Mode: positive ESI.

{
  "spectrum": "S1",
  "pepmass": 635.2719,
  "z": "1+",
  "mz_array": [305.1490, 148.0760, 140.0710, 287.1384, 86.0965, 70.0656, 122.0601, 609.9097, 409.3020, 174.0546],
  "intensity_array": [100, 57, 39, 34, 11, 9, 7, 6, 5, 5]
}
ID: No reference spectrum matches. Formula: undetermined. Small ions: 140.0710 C7H10NO2+, 122.0601 C7H8NO+, 86.0965 C5H12N+, 70.0656 C4H8N+. Retention 184 s.

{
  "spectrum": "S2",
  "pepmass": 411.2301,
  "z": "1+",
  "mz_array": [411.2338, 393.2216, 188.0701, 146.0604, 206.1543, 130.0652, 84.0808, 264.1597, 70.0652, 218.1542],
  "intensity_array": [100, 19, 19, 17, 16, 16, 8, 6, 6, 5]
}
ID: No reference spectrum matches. Tentative formulas, best first: C21H35N2O4S+ (95% of fragment height). If right, neutral C21H34N2O4S, [M+H]+. If C21H35N2O4S+: fragments: 393.2216 C21H33N2O3S+, 264.1597 C15H22NO3+, 218.1542 C14H20NO+, 206.1543 C13H20NO+, 188.0701 C11H10NO2+, 146.0604 C9H8NO+, 130.0652 C9H8N+, 84.0808 C5H10N+, 70.0652 C4H8N+. Retention 185 s.

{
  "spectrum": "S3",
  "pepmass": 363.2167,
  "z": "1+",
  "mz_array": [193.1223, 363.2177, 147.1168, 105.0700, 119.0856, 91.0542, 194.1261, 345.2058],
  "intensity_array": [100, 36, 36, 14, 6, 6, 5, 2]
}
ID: C21H31O5+; most likely C21H30O5 as [M+H]+. No structure assigned. Estimated probability 0.73. Retention 187 s.
Assigned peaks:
- 91.0542 C7H7+
- 105.0700 C8H9+
- 119.0856 C9H11+
- 147.1168 C11H15+
- 193.1223 C12H17O2+
- 363.2177 precursor

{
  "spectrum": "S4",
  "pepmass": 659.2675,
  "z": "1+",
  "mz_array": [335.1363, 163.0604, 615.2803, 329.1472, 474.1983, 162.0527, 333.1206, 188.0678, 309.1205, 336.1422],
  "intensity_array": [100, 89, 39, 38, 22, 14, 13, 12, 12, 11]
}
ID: Tentative composition C33H40N4NaO9+. Estimated probability 0.74. Retention 188 s.
Assigned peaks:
- 162.0527 C7H9NNaO2+
- 163.0604 C6H11O5+
- 188.0678 C9H11NNaO2+
- 329.1472 C16H22N2NaO4+
- 474.1983 C25H29N3NaO5+
- 615.2803 C32H40N4NaO7+

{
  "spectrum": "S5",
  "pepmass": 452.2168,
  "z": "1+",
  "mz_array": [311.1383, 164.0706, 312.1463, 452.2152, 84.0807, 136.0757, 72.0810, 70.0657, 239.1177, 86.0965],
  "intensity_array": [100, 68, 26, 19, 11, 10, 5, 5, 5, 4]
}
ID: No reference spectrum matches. Tentative formulas, best first: C25H30N3O5+ (84% of fragment height). If right, neutral C25H29N3O5, [M+H]+. If C25H30N3O5+: fragments: 311.1383 C18H19N2O3+, 239.1177 C15H15N2O+, 164.0706 C9H10NO2+, 136.0757 C8H10NO+, 86.0965 C5H12N+, 84.0807 C5H10N+, 72.0810 C4H10N+, 70.0657 C4H8N+. Retention 189 s.

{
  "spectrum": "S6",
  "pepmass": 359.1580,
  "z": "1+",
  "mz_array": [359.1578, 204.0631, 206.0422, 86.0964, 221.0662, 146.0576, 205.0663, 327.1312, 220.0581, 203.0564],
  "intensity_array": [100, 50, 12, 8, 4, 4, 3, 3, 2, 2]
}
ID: Tentative composition C17H24N2NaO5+. Estimated probability 0.62. Retention 189 s.
Assigned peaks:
- 86.0964 C5H12N+
- 146.0576 C7H9NNaO+
- 204.0631 C9H11NNaO3+
- 206.0422 C8H9NNaO4+
- 220.0581 C9H11NNaO4+
- 327.1312 C16H20N2NaO4+
- 359.1578 precursor

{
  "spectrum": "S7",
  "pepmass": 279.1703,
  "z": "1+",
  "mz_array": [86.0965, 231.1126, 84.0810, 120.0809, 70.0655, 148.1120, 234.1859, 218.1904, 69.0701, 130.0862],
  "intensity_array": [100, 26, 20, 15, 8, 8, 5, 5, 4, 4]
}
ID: Tentatively H-Ile-Phe, CCC(C)C(N)C(=O)NC(Cc1ccccc1)C(=O)O or a related isomer (C15H22N2O3, [M+H]+). Likely class: Carboxylic acids and derivatives. Estimated probability 0.52. Retention 191 s.
Assigned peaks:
- 69.0701 C5H9+
- 70.0655 C4H8N+
- 84.0810 C5H10N+
- 86.0965 C5H12N+
- 120.0809 C8H10N+
- 130.0862 C6H12NO2+
- 148.1120 C10H14N+
- 231.1126 C13H15N2O2+
Ranked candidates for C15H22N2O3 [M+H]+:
- H-Ile-Phe, CCC(C)C(N)C(=O)NC(Cc1ccccc1)C(=O)O, p=0.15
- H-Leu-Phe-OH, CC(C)CC(N)C(=O)NC(Cc1ccccc1)C(=O)O, p=0.04
- not listed, p=0.81

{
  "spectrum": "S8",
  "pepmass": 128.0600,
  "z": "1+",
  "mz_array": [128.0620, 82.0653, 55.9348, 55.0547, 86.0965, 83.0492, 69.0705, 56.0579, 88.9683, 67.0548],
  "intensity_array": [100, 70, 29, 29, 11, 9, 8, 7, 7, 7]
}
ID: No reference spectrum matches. Formula: undetermined. Small ions: 83.0492 C5H7O+, 82.0653 C5H8N+, 67.0548 C5H7+, 55.0547 C4H7+. Retention 195 s.

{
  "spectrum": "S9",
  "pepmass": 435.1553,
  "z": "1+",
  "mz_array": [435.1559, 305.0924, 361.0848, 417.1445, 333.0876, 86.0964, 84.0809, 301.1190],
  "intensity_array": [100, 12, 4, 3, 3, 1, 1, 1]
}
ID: C19H28N2NaO6S+; most likely C19H28N2O6S as [M+Na]+. No structure assigned. Estimated probability 0.89. Retention 195 s.
Assigned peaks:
- 84.0809 C5H10N+
- 86.0964 C5H12N+
- 305.0924 C13H18N2NaO3S+
- 333.0876 C14H18N2NaO4S+
- 417.1445 C19H26N2NaO5S+
- 435.1559 precursor
Ranked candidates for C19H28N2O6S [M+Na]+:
- CC(C)(CO)C(O)C(=O)NCCC(=O)NCCSC(=O)C(O)c1ccccc1 (in silico), p=0.17
- CC(C)(CO)C(O)C(=O)NCCC(=O)NCCSC(=O)Cc1ccc(O)cc1 (in silico), p=0.05
- not listed, p=0.78

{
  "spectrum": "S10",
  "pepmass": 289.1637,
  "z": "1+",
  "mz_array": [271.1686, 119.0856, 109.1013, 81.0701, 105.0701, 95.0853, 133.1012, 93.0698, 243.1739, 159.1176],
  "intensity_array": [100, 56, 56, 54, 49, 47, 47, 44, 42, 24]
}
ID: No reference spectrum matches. Formula: undetermined. Mass differences fit C6H12O6 to 109.1013. Small ions: 159.1176 C12H15+, 133.1012 C10H13+, 119.0856 C9H11+, 109.1013 C8H13+, 105.0701 C8H9+, 95.0853 C7H11+, 93.0698 C7H9+, 81.0701 C6H9+. Retention 196 s.

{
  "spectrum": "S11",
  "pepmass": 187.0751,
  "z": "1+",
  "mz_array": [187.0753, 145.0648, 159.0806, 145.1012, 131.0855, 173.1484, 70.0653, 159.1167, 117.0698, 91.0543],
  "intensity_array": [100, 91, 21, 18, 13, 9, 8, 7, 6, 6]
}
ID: Tentative composition C12H11O2+. Estimated probability 0.82. Retention 196 s.
Assigned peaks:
- 91.0543 C7H7+
- 117.0698 C9H9+
- 131.0855 C10H11+
- 145.0648 C10H9O+
- 159.0806 C11H11O+
- 187.0753 precursor

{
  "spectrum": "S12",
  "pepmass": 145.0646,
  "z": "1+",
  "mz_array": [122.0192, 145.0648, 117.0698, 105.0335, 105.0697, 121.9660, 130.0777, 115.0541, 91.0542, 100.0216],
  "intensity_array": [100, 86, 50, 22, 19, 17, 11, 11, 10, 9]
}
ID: Composition C10H9O+; not identified further. Retention 196 s.

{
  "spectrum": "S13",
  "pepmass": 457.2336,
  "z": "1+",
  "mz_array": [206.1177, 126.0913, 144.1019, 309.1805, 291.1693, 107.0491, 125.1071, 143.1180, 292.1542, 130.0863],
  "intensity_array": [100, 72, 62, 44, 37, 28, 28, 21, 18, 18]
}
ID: Tentative composition C25H33N2O6+. Estimated probability 0.50. Retention 201 s.
Assigned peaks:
- 107.0491 C7H7O+
- 125.1071 C7H13N2+
- 126.0913 C7H12NO+
- 130.0863 C6H12NO2+
- 143.1180 C7H15N2O+
- 144.1019 C7H14NO2+
- 206.1177 C12H16NO2+
- 291.1693 C16H23N2O3+
- 292.1542 C16H22NO4+
- 309.1805 C16H25N2O4+
Ranked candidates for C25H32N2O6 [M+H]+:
- O=C(O)CCCN(CCCNC(=O)CCc1ccc(O)cc1)C(=O)CCc1ccc(O)cc1 (in silico), p=0.12
- not listed, p=0.88

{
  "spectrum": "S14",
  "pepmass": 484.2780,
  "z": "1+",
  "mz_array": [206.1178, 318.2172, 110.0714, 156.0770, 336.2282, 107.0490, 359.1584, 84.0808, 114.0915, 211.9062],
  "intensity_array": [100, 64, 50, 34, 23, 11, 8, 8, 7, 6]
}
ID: Tentative composition C27H38N3O5+. A better scan would help confirm this. Estimated probability 0.64. Retention 202 s.
Assigned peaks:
- 84.0808 C5H10N+
- 107.0490 C7H7O+
- 110.0714 C5H8N3+
- 114.0915 C6H12NO+
- 156.0770 C6H10N3O2+
- 206.1178 C12H16NO2+
- 318.2172 C18H28N3O2+
- 336.2282 C18H30N3O3+
Ranked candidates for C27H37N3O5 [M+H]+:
- CC(=O)NCCCCN(CCCNC(=O)CCc1ccc(O)cc1)C(=O)CCc1ccc(O)cc1, p=0.34
- not listed, p=0.66

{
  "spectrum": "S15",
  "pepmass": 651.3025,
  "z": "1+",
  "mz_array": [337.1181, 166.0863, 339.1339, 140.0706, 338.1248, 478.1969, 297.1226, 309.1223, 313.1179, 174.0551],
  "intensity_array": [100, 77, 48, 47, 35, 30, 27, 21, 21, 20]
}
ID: C34H43N4O9+; most likely C34H42N4O9 as [M+H]+. No structure assigned. Estimated probability 0.88. Retention 204 s.
Assigned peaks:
- 140.0706 C7H10NO2+
- 166.0863 C9H12NO2+
- 174.0551 C10H8NO2+
- 297.1226 C17H17N2O3+
- 309.1223 C18H17N2O3+
- 313.1179 C17H17N2O4+
- 337.1181 C19H17N2O4+
- 338.1248 C16H20NO7+
- 339.1339 C19H19N2O4+
- 478.1969 C26H28N3O6+

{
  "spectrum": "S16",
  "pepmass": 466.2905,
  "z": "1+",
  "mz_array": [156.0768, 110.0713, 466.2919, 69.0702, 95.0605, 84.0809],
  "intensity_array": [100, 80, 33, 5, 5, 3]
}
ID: Tentative composition C24H40N3O6+. Likely class: Carboxylic acids and derivatives. Estimated probability 0.64. Retention 204 s.
Assigned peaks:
- 69.0702 C5H9+
- 95.0605 C5H7N2+
- 110.0713 C5H8N3+
- 156.0768 C6H10N3O2+
- 466.2919 precursor

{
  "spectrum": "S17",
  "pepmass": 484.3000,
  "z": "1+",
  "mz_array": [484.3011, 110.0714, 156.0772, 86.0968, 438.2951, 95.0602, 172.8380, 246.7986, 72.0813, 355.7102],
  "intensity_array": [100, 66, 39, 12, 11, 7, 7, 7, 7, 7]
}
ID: C24H42N3O7+; most likely C24H41N3O7 as [M+H]+. No structure assigned. Likely class: Carboxylic acids and derivatives. Estimated probability 0.79. Retention 205 s.
Assigned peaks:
- 72.0813 C4H10N+
- 86.0968 C5H12N+
- 95.0602 C5H7N2+
- 110.0714 C5H8N3+
- 156.0772 C6H10N3O2+
- 438.2951 C23H40N3O5+
- 484.3011 precursor
Ranked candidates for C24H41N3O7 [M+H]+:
- CC(CCCCCCCCCC(=O)NC(Cc1cnc[nH]1)C(=O)O)OC1OC(C)C(O)CC1O (in silico), p=0.11
- not listed, p=0.89

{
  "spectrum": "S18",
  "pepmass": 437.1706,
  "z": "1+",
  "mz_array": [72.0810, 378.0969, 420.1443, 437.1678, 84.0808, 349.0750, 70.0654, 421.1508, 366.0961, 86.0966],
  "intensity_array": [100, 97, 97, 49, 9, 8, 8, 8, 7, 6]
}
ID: Tentative composition C24H25N2O6+. Estimated probability 0.82. Retention 206 s.
Assigned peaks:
- 70.0654 C4H8N+
- 72.0810 C4H10N+
- 84.0808 C5H10N+
- 86.0966 C5H12N+
- 366.0961 C20H16NO6+
- 378.0969 C21H16NO6+
- 420.1443 C24H22NO6+
- 437.1678 precursor

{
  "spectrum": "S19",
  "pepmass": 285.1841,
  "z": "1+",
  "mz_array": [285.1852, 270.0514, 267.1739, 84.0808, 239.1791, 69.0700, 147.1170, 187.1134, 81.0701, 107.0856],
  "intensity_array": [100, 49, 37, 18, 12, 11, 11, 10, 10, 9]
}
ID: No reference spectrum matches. Formula: undetermined. Mass differences fit H2O to 267.1739, CH2O2 to 239.1791. Small ions: 147.1170 C11H15+, 107.0856 C8H11+, 84.0808 C5H10N+, 81.0701 C6H9+, 69.0700 C5H9+. Retention 208 s.

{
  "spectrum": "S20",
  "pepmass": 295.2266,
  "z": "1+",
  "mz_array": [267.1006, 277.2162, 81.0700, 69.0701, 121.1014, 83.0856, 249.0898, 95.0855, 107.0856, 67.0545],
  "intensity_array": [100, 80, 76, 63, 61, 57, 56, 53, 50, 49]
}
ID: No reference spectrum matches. Formula: undetermined. Mass differences fit H2O to 277.2162. Small ions: 121.1014 C9H13+, 107.0856 C8H11+, 95.0855 C7H11+, 83.0856 C6H11+, 81.0700 C6H9+, 69.0701 C5H9+, 67.0545 C5H7+. Retention 210 s.

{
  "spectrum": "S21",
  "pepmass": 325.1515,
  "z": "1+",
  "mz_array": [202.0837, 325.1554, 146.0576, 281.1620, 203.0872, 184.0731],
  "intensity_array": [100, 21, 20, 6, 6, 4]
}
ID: C17H22N2NaO3+; most likely C17H22N2O3 as [M+Na]+. No structure assigned. Estimated probability 0.73. Retention 212 s.
Assigned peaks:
- 146.0576 C7H9NNaO+
- 202.0837 C10H13NNaO2+
- 281.1620 C16H22N2NaO+
- 325.1554 precursor

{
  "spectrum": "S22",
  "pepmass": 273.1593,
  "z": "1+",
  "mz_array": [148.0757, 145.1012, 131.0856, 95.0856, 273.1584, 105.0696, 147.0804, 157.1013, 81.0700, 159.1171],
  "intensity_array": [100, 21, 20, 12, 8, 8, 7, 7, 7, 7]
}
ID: Tentative composition C16H21N2O2+. A better scan would help confirm this. Estimated probability 0.80. Retention 212 s.
Assigned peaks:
- 81.0700 C6H9+
- 95.0856 C7H11+
- 105.0696 C8H9+
- 131.0856 C10H11+
- 145.1012 C11H13+
- 147.0804 C10H11O+
- 148.0757 C9H10NO+
- 157.1013 C12H13+
- 159.1171 C12H15+
- 273.1584 precursor

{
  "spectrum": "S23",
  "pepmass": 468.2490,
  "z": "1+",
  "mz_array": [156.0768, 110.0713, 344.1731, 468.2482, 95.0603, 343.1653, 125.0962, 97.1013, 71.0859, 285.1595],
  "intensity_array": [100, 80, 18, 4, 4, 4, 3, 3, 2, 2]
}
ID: Tentative composition C26H34N3O5+. The call may need more than this one scan. Estimated probability 0.62. Retention 213 s.
Assigned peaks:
- 110.0713 C5H8N3+
- 156.0768 C6H10N3O2+
- 344.1731 C19H24N2O4+•
- 468.2482 precursor

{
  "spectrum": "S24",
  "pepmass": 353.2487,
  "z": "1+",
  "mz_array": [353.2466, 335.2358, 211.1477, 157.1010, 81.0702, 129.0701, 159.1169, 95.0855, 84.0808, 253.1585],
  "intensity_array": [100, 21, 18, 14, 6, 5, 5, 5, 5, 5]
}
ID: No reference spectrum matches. Formula: undetermined. Small ions: 159.1169 C12H15+, 157.1010 C12H13+, 129.0701 C10H9+, 95.0855 C7H11+, 84.0808 C5H10N+, 81.0702 C6H9+. Retention 215 s.

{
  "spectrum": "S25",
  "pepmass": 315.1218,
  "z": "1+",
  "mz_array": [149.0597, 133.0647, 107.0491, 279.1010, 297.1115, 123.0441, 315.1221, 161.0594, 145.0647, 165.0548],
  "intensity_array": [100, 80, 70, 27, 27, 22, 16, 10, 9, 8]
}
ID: Tentatively 6-Hydroxyenterolactone, O=C1OCC(Cc2cccc(O)c2)C1Cc1cc(O)ccc1O or a related isomer (C18H18O5, [M+H]+). Likely class: Furanoid lignans. Estimated probability 0.52. Retention 215 s.
Assigned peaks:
- 107.0491 C7H7O+
- 123.0441 C7H7O2+
- 133.0647 C9H9O+
- 145.0647 C10H9O+
- 149.0597 C9H9O2+
- 161.0594 C10H9O2+
- 165.0548 C9H9O3+
- 279.1010 C18H15O3+
- 297.1115 C18H17O4+
- 315.1221 precursor
Ranked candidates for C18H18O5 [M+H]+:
- 5-Hydroxyenterolactone, O=C1OCC(Cc2cccc(O)c2)C1Cc1cc(O)cc(O)c1, p=0.26
- 4'-Hydroxyenterolactone, O=C1OCC(Cc2ccc(O)c(O)c2)C1Cc1cccc(O)c1, p=0.10
- 4-Hydroxyenterolactone, O=C1OCC(Cc2cccc(O)c2)C1Cc1ccc(O)c(O)c1, p=0.08
- 6'-Hydroxyenterolactone, O=C1OCC(Cc2cc(O)ccc2O)C1Cc1cccc(O)c1, p=0.04
- 6-Hydroxyenterolactone, O=C1OCC(Cc2cccc(O)c2)C1Cc1cc(O)ccc1O, p=0.04
- not listed, p=0.48

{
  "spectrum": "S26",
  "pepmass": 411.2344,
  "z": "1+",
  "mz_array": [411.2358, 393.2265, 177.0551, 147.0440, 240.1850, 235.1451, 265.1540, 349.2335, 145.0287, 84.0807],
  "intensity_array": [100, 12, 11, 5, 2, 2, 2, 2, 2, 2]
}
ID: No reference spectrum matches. Formula: undetermined. Small ions: 84.0807 C5H10N+. Retention 216 s.

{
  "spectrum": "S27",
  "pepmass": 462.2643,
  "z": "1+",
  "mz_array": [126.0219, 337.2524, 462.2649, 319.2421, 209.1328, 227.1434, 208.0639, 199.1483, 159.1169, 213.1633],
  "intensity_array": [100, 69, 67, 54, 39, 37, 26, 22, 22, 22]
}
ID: Tentative composition C26H40NO4S+. Estimated probability 0.64. Retention 217 s.
Assigned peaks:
- 126.0219 C2H8NO3S+
- 159.1169 C12H15+
- 199.1483 C15H19+
- 208.0639 C7H14NO4S+
- 209.1328 C16H17+
- 213.1633 C16H21+
- 227.1434 C16H19O+
- 319.2421 C24H31+
- 337.2524 C24H33O+
- 462.2649 precursor

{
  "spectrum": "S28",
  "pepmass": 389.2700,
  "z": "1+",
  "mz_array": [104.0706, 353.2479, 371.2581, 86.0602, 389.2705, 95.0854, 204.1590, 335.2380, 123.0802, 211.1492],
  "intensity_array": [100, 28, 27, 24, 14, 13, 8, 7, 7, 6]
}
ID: Tentative composition C24H37O4+. Some main peaks are unassigned, so the spectrum may be mixed. Retention 218 s.

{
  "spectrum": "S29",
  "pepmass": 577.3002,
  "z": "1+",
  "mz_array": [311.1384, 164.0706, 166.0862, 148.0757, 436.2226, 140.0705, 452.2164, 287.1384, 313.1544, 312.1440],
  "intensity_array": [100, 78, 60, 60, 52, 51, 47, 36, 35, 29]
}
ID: Tentative composition C32H41N4O6+. Estimated probability 0.58. Retention 222 s.
Assigned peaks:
- 140.0705 C7H10NO2+
- 148.0757 C9H10NO+
- 164.0706 C9H10NO2+
- 166.0862 C9H12NO2+
- 287.1384 C16H19N2O3+
- 311.1384 C18H19N2O3+
- 313.1544 C18H21N2O3+
- 436.2226 C25H30N3O4+
- 452.2164 C25H30N3O5+

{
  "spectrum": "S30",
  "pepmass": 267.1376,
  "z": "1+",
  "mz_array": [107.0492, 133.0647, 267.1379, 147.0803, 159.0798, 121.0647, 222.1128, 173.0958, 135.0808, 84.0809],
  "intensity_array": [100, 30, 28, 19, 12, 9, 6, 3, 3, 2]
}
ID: C18H19O2+; most likely C18H18O2 as [M+H]+. No structure assigned. Estimated probability 0.77. Retention 222 s.
Assigned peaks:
- 107.0492 C7H7O+
- 121.0647 C8H9O+
- 133.0647 C9H9O+
- 147.0803 C10H11O+
- 159.0798 C11H11O+
- 267.1379 precursor
Ranked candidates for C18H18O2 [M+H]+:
- 4b,5,6,10b,11,12-hexahydrochrysene-2,8-diol, Oc1ccc2c(c1)CCC1c3ccc(O)cc3CCC21, p=0.08
- Oc1ccc2c(c1)CCC1(C2)Cc2ccc(O)cc2C1, p=0.05
- Oc1ccc2c(c1)CC1(CC2)Cc2ccc(O)cc2C1, p=0.04
- not listed, p=0.83

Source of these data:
Sample origin: Mus musculus
Instrument: Q Exactive
Time: day 62
Setting: normal light:dark cycle
Treatment: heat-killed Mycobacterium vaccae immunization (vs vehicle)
Latitude and longitude as deposited: 40.10 N, 107.25 W
Material: feces
Strain: C57BL/6N
Social defeat: SD
Method: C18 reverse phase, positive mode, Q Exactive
Project: ONR Primary - Stool
Keywords: GNPS, stool, sleep, metabolomics
Accession: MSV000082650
